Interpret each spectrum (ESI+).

{"spectrum": "F1", "precursorMz": 211.1445, "charge": "1+", "mz": [68.0501, 81.0706, 82.0265, 83.0861, 84.0811, 97.0761, 105.0338, 136.0751, 149.0596, 211.1449], "int": [5, 5, 7, 6, 6, 13, 17, 5, 36, 100], "ion": ["C4H6N+ (C7H13NO2 lost)", "C6H9+ (C5H10N2O2 lost)", "", "C6H11+ (C5H8N2O2 lost)", "C5H10N+ (C6H9NO2 lost)", "C5H9N2+ (C6H10O2 lost)", "C7H5O+ (C4H14N2O lost)", "C8H10NO+ (C3H9NO lost)", "", "C11H19N2O2+ precursor"]}
-> Ion C11H19N2O2+, likely [M+H]+ of C11H18N2O2; structure open. Confidence 0.70. Retention 2.2 min.

{"spectrum": "F2", "precursorMz": 460.2777, "charge": "1+", "mz": [70.0654, 72.0811, 84.0445, 84.0809, 86.0966, 87.0555, 130.0500, 147.0765, 163.0760, 173.1286, 201.1233, 243.1345, 260.1606, 314.2067], "int": [7, 16, 4, 5, 100, 5, 22, 78, 5, 61, 54, 5, 51, 5], "ion": ["C4H8N+", "C4H10N+", "C4H6NO+", "C5H10N+", "C5H12N+", "C3H7N2O+", "C5H8NO3+", "C5H11N2O3+", "C10H11O2+", "C8H17N2O2+", "C9H17N2O3+", "C11H19N2O4+", "C11H22N3O4+", "C15H28N3O4+ (C5H10N2O3 lost)"]}
-> Ion C20H38N5O7+, likely [M+H]+ of C20H37N5O7; structure open. Confidence 0.83. Retention 2.3 min.

{"spectrum": "F3", "precursorMz": 346.1980, "charge": "1+", "mz": [70.0656, 72.0811, 86.0965, 127.0866, 132.1019, 141.1024, 142.0865, 169.0972, 186.1236, 187.1078, 201.1237, 214.1186, 215.1034], "int": [7, 53, 39, 12, 7, 4, 12, 9, 11, 100, 7, 7, 15], "ion": ["C4H8N+", "C4H10N+", "C5H12N+", "C6H11N2O+", "C6H14NO2+", "C7H13N2O+", "C7H12NO2+", "C8H13N2O2+ (C7H15NO4 lost)", "C8H16N3O2+ (C7H12O4 lost)", "C8H15N2O3+ (C7H13NO3 lost)", "C9H17N2O3+ (C6H11NO3 lost)", "C9H16N3O3+ (C6H12O3 lost)", "C9H15N2O4+ (C6H13NO2 lost)"]}
-> Tentatively Asp-Val-Leu, CC(C)CC(NC(=O)C(NC(=O)C(N)CC(=O)O)C(C)C)C(=O)O or a related isomer (C15H27N3O6, [M+H]+). Likely class: Polypeptides. Confidence 0.51. Retention 2.1 min.
Possible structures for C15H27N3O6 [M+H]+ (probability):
  Asp-Val-Leu, CC(C)CC(NC(=O)C(NC(=O)C(N)CC(=O)O)C(C)C)C(=O)O (0.29)
  Asp-Val-Ile, CCC(C)C(NC(=O)C(NC(=O)C(N)CC(=O)O)C(C)C)C(=O)O (0.12)
  not listed (0.59)

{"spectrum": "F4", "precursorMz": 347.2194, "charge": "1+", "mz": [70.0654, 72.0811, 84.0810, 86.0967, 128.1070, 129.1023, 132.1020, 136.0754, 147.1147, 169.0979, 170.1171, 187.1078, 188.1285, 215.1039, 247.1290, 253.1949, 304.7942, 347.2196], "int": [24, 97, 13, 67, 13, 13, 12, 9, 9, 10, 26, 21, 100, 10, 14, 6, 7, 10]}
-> By mass alone: 132.1020 C6H14NO2+, 129.1023 C6H13N2O+, 128.1070 C7H14NO+, 86.0967 C5H12N+, 84.0810 C5H10N+, 72.0811 C4H10N+, 70.0654 C4H8N+. Possible markers: 86.0967 (leucine or isoleucine immonium), 70.0654 (proline immonium). No confident formula. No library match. Retention 2.2 min.

{"spectrum": "F5", "precursorMz": 335.1058, "charge": "1+", "mz": [70.0654, 72.0811, 84.0811, 86.0965, 91.0546, 120.0808, 128.0530, 136.0757, 147.0807, 161.0960, 179.1073, 189.0910, 203.0564, 207.1018, 223.1077, 235.1075, 289.1002, 335.1067], "int": [32, 19, 15, 29, 16, 23, 8, 19, 8, 19, 8, 14, 34, 8, 9, 7, 20, 100], "ion": ["C4H8N+", "C4H10N+", "C5H10N+", "C5H12N+", "C7H7+", "C8H10N+", "C6H10NS+", "C8H10NO+ (C8H9NO3S lost)", "C10H11O+ (C6H8N2O3S lost)", "C11H13O+ (C5H6N2O3S lost)", "C11H15O2+ (C5H4N2O2S lost)", "C12H13O2+ (C4H6N2O2S lost)", "", "C12H15O3+ (C4H4N2OS lost)", "C11H15N2O3+ (C5H4OS lost)", "C12H15N2O3+ (C4H4OS lost)", "C15H17N2O2S+ (CH2O2 lost)", "C16H19N2O4S+ precursor"]}
-> Best ion formula, uncertain: C16H19N2O4S+. Confidence 0.66. Retention 2.4 min.
Possible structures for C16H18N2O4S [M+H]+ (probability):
  Penicillin G, CC1(C)SC2C(NC(=O)Cc3ccccc3)C(=O)N2C1C(=O)O (0.11)
  not listed (0.89)

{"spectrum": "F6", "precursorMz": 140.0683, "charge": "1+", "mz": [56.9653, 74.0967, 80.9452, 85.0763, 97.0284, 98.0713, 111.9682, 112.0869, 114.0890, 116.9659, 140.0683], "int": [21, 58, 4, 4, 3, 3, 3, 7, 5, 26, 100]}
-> No confident formula. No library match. Retention 2.2 min.

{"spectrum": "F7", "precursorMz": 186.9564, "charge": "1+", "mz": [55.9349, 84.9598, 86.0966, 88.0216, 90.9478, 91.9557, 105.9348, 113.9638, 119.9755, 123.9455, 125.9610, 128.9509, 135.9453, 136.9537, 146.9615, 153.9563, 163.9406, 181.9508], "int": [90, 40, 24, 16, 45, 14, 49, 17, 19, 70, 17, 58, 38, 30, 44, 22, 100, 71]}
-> Reads as inorganic or metal-containing ion. Confidence 0.80. Retention 2.4 min.

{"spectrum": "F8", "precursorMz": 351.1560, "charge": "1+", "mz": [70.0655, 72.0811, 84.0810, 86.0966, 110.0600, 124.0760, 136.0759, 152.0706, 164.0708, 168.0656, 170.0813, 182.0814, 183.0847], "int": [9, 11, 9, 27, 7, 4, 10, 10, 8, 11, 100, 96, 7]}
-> By mass alone: 170.0813 C8H12NO3+, 136.0759 C8H10NO+, 86.0966 C5H12N+, 84.0810 C5H10N+, 72.0811 C4H10N+, 70.0655 C4H8N+. Possible markers: 86.0966 (leucine or isoleucine immonium). Tentative formulas, best first: C17H23N2O6+ (score 0.20, explains 91%). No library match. Retention 2.5 min.

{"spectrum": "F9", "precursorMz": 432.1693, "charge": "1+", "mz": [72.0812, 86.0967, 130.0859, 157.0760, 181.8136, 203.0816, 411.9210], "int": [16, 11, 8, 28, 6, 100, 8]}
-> By mass alone: 157.0760 C10H9N2+, 86.0967 C5H12N+, 72.0812 C4H10N+. Tentative formulas, best first: C20H26N5O4S+ (score 0.30, explains 83%). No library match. Retention 2.0 min.

{"spectrum": "F10", "precursorMz": 369.1123, "charge": "1+", "mz": [70.0656, 72.0812, 86.0967, 100.0395, 106.0653, 114.0372, 116.0710, 128.0529, 132.0808, 134.0599, 147.0917, 160.0430, 174.0586, 175.0867, 189.0691, 279.1158, 307.1107, 325.1220], "int": [8, 6, 13, 9, 11, 17, 5, 32, 10, 9, 15, 100, 42, 14, 8, 14, 20, 24], "ion": ["C4H8N+", "C4H10N+", "C5H12N+", "C4H6NO2+", "C7H8N+", "C5H8NS+", "C5H10NO2+", "C6H10NS+", "C9H10N+", "C8H8NO+", "C9H11N2+", "C6H10NO2S+", "C7H12NO2S+ (C9H9NO4 lost)", "C10H11N2O+ (C6H10O5S lost)", "", "C14H19N2O2S+ (C2H2O4 lost)", "C15H19N2O3S+ (CH2O3 lost)", "C15H21N2O4S+ (CO2 lost)"]}
-> [M+H]+ of C16H20N2O6S; best candidate, uncertain: CC1(C)SC(C(NC(=O)C(O)c2ccccc2)C(=O)O)NC1C(=O)O. Confidence 0.65. Retention 2.4 min.
Possible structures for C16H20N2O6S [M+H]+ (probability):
  CC1(C)SC(C(NC(=O)C(O)c2ccccc2)C(=O)O)NC1C(=O)O (0.65)
  not listed (0.35)

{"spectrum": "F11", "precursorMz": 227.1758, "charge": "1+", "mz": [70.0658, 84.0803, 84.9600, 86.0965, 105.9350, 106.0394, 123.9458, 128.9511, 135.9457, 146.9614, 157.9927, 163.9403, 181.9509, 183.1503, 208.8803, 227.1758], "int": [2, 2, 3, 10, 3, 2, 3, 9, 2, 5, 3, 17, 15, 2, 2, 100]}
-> Best ion formula, uncertain: C12H23N2O2+. This scan alone may not settle the call. Retention 2.2 min.

{"spectrum": "F12", "precursorMz": 513.3079, "charge": "1+", "mz": [70.0655, 72.0810, 84.0809, 86.0966, 98.0965, 100.0756, 112.1122, 120.0808, 129.1387, 155.1181, 169.1332, 171.1496, 214.1913, 251.0697, 311.0916, 368.1503, 439.2242, 513.3071], "int": [24, 11, 34, 12, 37, 43, 82, 8, 100, 35, 42, 8, 10, 29, 8, 66, 46, 99], "ion": ["C4H8N+", "C4H10N+", "C5H10N+", "C5H12N+", "C6H12N+", "C5H10NO+", "C7H14N+", "C8H10N+", "C7H17N2+", "C8H15N2O+", "C9H17N2O+", "C9H19N2O+", "C11H24N3O+", "C16H11O3+", "C18H15O5+", "C21H22NO5+ (C7H19N3 lost)", "C25H31N2O5+ (C3H10N2 lost)", "C28H41N4O5+ precursor"]}
-> Best ion formula, uncertain: C28H41N4O5+. Another ion of the same compound would help confirm this. Confidence 0.68. Retention 2.5 min.

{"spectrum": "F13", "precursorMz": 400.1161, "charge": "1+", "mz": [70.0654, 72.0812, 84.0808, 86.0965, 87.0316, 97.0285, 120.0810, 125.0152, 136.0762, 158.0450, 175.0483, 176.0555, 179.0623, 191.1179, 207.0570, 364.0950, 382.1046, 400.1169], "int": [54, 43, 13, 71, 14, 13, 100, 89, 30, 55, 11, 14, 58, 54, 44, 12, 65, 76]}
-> Losses from the precursor: H2O to 382.1046, 2 H2O to 364.0950. By mass alone: 136.0762 C8H10NO+, 120.0810 C8H10N+, 97.0285 C5H5O2+, 86.0965 C5H12N+, 84.0808 C5H10N+, 72.0812 C4H10N+, 70.0654 C4H8N+. Possible markers: 136.0762 (tyrosine immonium), 120.0810 (phenylalanine immonium), 86.0965 (leucine or isoleucine immonium). Tentative formulas, best first: C18H23ClNO7+ (score 0.29, explains 91%). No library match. Retention 2.5 min.

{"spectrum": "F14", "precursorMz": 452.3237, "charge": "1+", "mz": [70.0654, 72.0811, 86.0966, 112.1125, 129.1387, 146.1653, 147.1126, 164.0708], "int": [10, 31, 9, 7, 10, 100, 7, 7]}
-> By mass alone: 147.1126 C6H15N2O2+, 146.1653 C7H20N3+, 129.1387 C7H17N2+, 112.1125 C7H14N+, 86.0966 C5H12N+, 72.0811 C4H10N+, 70.0654 C4H8N+. Tentative formulas, best first: C23H42N5O4+ (score 0.39, explains 92%). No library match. Retention 2.4 min.

{"spectrum": "F15", "precursorMz": 366.2018, "charge": "1+", "mz": [70.0654, 72.0811, 74.0608, 84.0811, 86.0966, 104.9545, 110.0717, 120.0445, 129.1016, 136.0759, 153.8449, 157.1335, 178.8571, 182.0810, 185.1291, 186.0860, 207.1137], "int": [28, 21, 5, 10, 100, 5, 6, 46, 7, 10, 5, 57, 5, 19, 20, 7, 6], "ion": ["C4H8N+", "C4H10N+", "C3H8NO+", "C5H10N+", "C5H12N+", "", "C5H8N3+", "C7H6NO+", "C6H13N2O+", "C8H10NO+", "", "C8H17N2O+", "", "C9H12NO3+ (C9H16N2O2 lost)", "C9H17N2O2+ (C9H11NO3 lost)", "", "C11H15N2O2+ (C7H13NO3 lost)"]}
-> Tentatively Ala-Ile-Tyr, CCC(C)C(NC(=O)C(C)N)C(=O)NC(Cc1ccc(O)cc1)C(=O)O or a related isomer (C18H27N3O5, [M+H]+). Likely class: Polypeptides. Confidence 0.52. Retention 2.1 min.
Possible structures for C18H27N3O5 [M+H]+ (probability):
  Ile-Ala-Tyr, CCC(C)C(N)C(=O)NC(C)C(=O)NC(Cc1ccc(O)cc1)C(=O)O (0.17)
  Ala-Ile-Tyr, CCC(C)C(NC(=O)C(C)N)C(=O)NC(Cc1ccc(O)cc1)C(=O)O (0.10)
  Leu-Ala-Tyr, CC(C)CC(N)C(=O)NC(C)C(=O)NC(Cc1ccc(O)cc1)C(=O)O (0.06)
  not listed (0.67)

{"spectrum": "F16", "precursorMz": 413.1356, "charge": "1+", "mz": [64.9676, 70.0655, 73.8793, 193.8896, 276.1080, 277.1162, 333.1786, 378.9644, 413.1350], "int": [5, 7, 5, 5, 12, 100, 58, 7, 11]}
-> Losses from the precursor: SO3 to 333.1786. By mass alone: 70.0655 C4H8N+. Tentative formulas, best first: C16H26N2NaO7S+ (score 0.20, explains 71%). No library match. Retention 2.0 min.

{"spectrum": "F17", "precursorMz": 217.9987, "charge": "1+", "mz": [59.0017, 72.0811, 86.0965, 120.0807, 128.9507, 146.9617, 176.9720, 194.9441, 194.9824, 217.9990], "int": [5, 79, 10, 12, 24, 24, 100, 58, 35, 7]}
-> Reads as inorganic or metal-containing ion. Confidence 0.80. Retention 2.0 min.

{"spectrum": "F18", "precursorMz": 345.2140, "charge": "1+", "mz": [70.0655, 72.0811, 84.0809, 86.0965, 87.0554, 132.1023, 141.1020, 166.0865, 169.0971, 186.1238, 187.1078, 197.0922, 201.1233, 212.0916, 214.1187, 229.1178, 246.1449, 282.1807], "int": [11, 100, 5, 43, 5, 5, 13, 8, 16, 25, 24, 5, 27, 5, 25, 15, 11, 10], "ion": ["C4H8N+", "C4H10N+", "C5H10N+", "C5H12N+", "C3H7N2O+", "C6H14NO2+", "C7H13N2O+", "C9H12NO2+ (C6H17N3O3 lost)", "C8H13N2O2+ (C7H16N2O3 lost)", "C8H16N3O2+ (C7H13NO3 lost)", "C8H15N2O3+ (C7H14N2O2 lost)", "C9H13N2O3+ (C6H16N2O2 lost)", "C9H17N2O3+ (C6H12N2O2 lost)", "C10H14NO4+ (C5H15N3O lost)", "C9H16N3O3+ (C6H13NO2 lost)", "C10H17N2O4+ (C5H12N2O lost)", "C10H20N3O4+ (C5H9NO lost)", "C14H24N3O3+ (CH5NO2 lost)"]}
-> Ion C15H29N4O5+, likely [M+H]+ of C15H28N4O5; structure open. Confidence 0.94. Retention 2.1 min.
Possible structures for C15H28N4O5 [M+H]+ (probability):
  Val-Asn-Ile, CCC(C)C(NC(=O)C(CC(N)=O)NC(=O)C(N)C(C)C)C(=O)O (0.19)
  Val-Asn-Leu, CC(C)CC(NC(=O)C(CC(N)=O)NC(=O)C(N)C(C)C)C(=O)O (0.05)
  not listed (0.76)

{"spectrum": "F19", "precursorMz": 250.1803, "charge": "1+", "mz": [55.0546, 56.0499, 59.0499, 70.0655, 72.0810, 84.0810, 86.0966, 91.0544, 104.0528, 110.0716, 120.0811, 147.0438, 158.1175, 203.9374, 208.9440, 226.9564, 232.9270, 250.1803], "int": [5, 5, 6, 6, 11, 13, 24, 76, 10, 6, 26, 7, 39, 7, 7, 8, 6, 100], "ion": ["C4H7+ (C11H17NO2 lost)", "C3H6N+ (C12H18O2 lost)", "C3H7O+ (C12H17NO lost)", "C4H8N+ (C11H16O2 lost)", "C4H10N+ (C11H14O2 lost)", "C5H10N+ (C10H14O2 lost)", "C5H12N+ (C10H12O2 lost)", "C7H7+ (C8H17NO2 lost)", "", "", "C8H10N+ (C7H14O2 lost)", "", "C8H16NO2+ (C7H8 lost)", "", "", "", "", "C15H24NO2+ precursor"]}
-> Ion C15H24NO2+, likely [M+H]+ of C15H23NO2; structure open. This scan alone may not settle the call. Confidence 0.77. Retention 2.2 min.

{"spectrum": "F20", "precursorMz": 415.1344, "charge": "1+", "mz": [60.0423, 70.0655, 72.0814, 84.0810, 86.0967, 90.8608, 102.0552, 110.0714, 120.0810, 129.1025, 140.0688, 157.1337, 229.1552, 236.0850, 244.1663, 382.2348, 415.1345], "int": [2, 38, 21, 7, 48, 3, 4, 14, 4, 12, 4, 15, 13, 3, 3, 4, 100], "ion": ["", "C4H8N+", "C4H10N+", "C5H10N+", "C5H12N+", "", "C4H8NO2+", "C5H8N3+", "C8H10N+", "C6H13N2O+", "C5H11NNaO2+", "C8H17N2O+", "", "", "", "", "C16H20N6NaO6+ precursor"]}
-> [M+Na]+ of C16H20N6O6; best candidate, uncertain: COC(=O)NC(C(=O)OC)C(O)Cc1c(C)nc2n(C)c3nc[nH]c3c(=O)n12. Likely class: Carboxylic acids and derivatives. Another ion of the same compound would help confirm this. Confidence 0.59. Retention 2.5 min.

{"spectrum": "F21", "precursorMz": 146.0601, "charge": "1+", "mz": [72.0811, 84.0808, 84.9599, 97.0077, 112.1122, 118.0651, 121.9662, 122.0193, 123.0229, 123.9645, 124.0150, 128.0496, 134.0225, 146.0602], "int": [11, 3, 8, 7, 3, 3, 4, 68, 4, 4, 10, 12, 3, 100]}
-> Ion formula C9H8NO+; adduct and structure open. Retention 2.2 min.

{"spectrum": "F22", "precursorMz": 450.2360, "charge": "1+", "mz": [50.9559, 70.0656, 72.0812, 74.0805, 86.0563, 86.0966, 87.0553, 95.1249, 110.0718, 120.0810, 136.0758, 141.0666, 177.0065, 237.7672, 317.7650, 367.2343, 368.2365], "int": [5, 28, 41, 5, 6, 100, 6, 7, 7, 29, 8, 7, 6, 6, 7, 12, 9], "ion": ["", "C4H8N+", "C4H10N+", "", "", "C5H12N+", "C3H7N2O+", "", "C5H8N3+", "C8H10N+", "C8H10NO+", "C6H9N2O2+", "", "", "", "C18H31N4O4+ (C3HNO2 lost)", ""]}
-> Ion C21H32N5O6+, likely [M+H]+ of C21H31N5O6; structure open. Confidence 0.88. Retention 2.5 min.

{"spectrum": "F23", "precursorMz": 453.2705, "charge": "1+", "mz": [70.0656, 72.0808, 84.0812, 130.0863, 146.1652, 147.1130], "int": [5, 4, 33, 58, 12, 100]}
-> By mass alone: 147.1130 C6H15N2O2+, 146.1652 C7H20N3+, 130.0863 C6H12NO2+, 84.0812 C5H10N+. Possible markers: 84.0812 (lysine or pipecolate immonium). Tentative formulas, best first: C22H37N4O6+ (score 0.27, explains 79%). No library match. Retention 2.0 min.

{"spectrum": "F24", "precursorMz": 453.2710, "charge": "1+", "mz": [70.0656, 72.0811, 84.0809, 86.0967, 110.0714, 129.1025, 130.0866, 147.1129], "int": [15, 20, 38, 15, 4, 6, 49, 100], "ion": ["C4H8N+", "C4H10N+", "C5H10N+", "C5H12N+", "C5H8N3+", "C6H13N2O+", "C6H12NO2+", "C6H15N2O2+"]}
-> Best ion formula, uncertain: C22H37N4O6+. Another ion of the same compound would help confirm this. Confidence 0.80. Retention 2.6 min.

{"spectrum": "F25", "precursorMz": 370.2343, "charge": "1+", "mz": [70.0654, 72.0811, 84.0810, 86.0964, 87.0554, 95.0608, 110.0713, 112.0872, 116.0706, 120.0803, 136.0756, 156.0769, 170.1830, 186.1131, 248.0705, 324.2285, 326.2450, 370.2338], "int": [4, 8, 3, 11, 2, 3, 31, 2, 3, 7, 7, 17, 2, 2, 2, 20, 4, 100], "ion": ["C4H8N+", "C4H10N+", "C5H10N+", "C5H12N+", "C3H7N2O+", "C5H7N2+", "C5H8N3+", "C5H10N3+", "C5H10NO2+", "C8H10N+", "C8H10NO+", "C6H10N3O2+", "", "C9H16NO3+ (C9H16N2O2 lost)", "", "C17H30N3O3+ (CH2O2 lost)", "C17H32N3O3+ (CO2 lost)", "C18H32N3O5+ precursor"]}
-> Best ion formula, uncertain: C18H32N3O5+. This scan alone may not settle the call. Confidence 0.82. Retention 2.6 min.

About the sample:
Organism or sample type: Rattus norvegicus
Instrument: maXis
Material: feces
Method: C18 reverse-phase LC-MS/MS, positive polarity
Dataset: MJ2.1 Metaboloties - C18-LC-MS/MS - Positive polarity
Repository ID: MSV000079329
